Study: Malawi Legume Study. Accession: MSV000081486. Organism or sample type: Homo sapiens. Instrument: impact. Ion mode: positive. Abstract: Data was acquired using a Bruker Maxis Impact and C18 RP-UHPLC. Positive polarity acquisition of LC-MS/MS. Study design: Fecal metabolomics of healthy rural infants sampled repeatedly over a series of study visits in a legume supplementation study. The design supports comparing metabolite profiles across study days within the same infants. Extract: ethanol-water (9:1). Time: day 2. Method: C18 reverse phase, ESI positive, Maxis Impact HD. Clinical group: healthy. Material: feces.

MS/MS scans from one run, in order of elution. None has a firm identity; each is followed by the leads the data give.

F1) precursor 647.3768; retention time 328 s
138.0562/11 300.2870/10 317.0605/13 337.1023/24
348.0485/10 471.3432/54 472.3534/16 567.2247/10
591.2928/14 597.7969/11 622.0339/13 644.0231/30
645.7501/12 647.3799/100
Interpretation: Precursor loses C6H8O6 to 471.3432. Small ions: 138.0562 C7H8NO2+. No formula scored well. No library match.

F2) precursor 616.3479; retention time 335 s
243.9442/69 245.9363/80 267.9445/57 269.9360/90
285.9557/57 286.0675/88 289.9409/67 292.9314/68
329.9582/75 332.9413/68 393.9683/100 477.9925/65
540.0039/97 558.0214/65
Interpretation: Ion formula C27H55NO12P+; adduct and structure open. This scan alone may not settle the call. Some main peaks are unassigned, so the spectrum may be mixed.

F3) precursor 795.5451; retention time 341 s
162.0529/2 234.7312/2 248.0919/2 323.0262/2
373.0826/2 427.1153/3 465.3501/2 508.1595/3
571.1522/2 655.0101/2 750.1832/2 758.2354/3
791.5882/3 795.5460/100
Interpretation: Tentative composition C39H80NaO14+. This ion alone may not settle the call.

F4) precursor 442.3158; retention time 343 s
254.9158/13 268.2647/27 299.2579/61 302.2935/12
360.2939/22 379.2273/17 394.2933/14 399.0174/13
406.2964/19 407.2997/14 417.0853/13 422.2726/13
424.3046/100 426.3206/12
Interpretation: Tentative composition C24H44NO6+.
Assigned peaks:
m/z 268.2647 C17H34NO+ (C7H10O5 lost)
m/z 299.2579 C18H35O3+ (C6H9NO3 lost)
m/z 394.2933 C23H40NO4+ (CH4O2 lost)
m/z 406.2964 C24H40NO4+ (2 H2O lost)
m/z 424.3046 C24H42NO5+ (H2O lost)

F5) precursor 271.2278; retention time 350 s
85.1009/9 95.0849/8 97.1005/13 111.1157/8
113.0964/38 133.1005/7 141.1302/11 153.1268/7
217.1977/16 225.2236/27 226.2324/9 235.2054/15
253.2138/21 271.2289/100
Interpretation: Likely formula C16H30O3 ([M+H]+, ion C16H31O3+).

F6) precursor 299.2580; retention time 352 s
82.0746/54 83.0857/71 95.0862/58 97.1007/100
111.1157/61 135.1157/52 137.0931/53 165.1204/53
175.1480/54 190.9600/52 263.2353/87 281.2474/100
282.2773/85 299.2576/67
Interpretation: Ion formula C18H35O3+; adduct and structure open. Some main peaks are unassigned, so the spectrum may be mixed.

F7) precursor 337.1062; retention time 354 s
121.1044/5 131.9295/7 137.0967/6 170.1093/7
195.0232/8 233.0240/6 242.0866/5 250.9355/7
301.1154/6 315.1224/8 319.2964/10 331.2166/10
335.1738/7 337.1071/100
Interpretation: Tentative composition C18H18NaO5+. This ion alone may not settle the call.

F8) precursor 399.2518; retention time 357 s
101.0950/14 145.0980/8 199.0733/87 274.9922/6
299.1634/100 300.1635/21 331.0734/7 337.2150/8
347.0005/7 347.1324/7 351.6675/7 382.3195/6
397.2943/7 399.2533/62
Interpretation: Tentatively Tri(butoxyethyl)phosphate, CCCCOCCOP(=O)(OCCOCCCC)OCCOCCCC or a related isomer (C18H39O7P, [M+H]+). Class: Organic phosphoric acids and derivatives.
Candidates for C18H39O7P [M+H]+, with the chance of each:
63% Tri(butoxyethyl)phosphate, CCCCOCCOP(=O)(OCCOCCCC)OCCOCCCC
10% tris[1-(2-methylpropoxy)ethyl] phosphate, CC(C)COC(C)OP(=O)(OC(C)OCC(C)C)OC(C)OCC(C)C
27% something else
Assigned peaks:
m/z 101.0950 C6H13O+
m/z 199.0733 C6H16O5P+
m/z 299.1634 C12H28O6P+ (C6H12O lost)
m/z 337.2150 C16H34O5P+ (C2H6O2 lost)
m/z 399.2533 C18H40O7P+ (precursor)
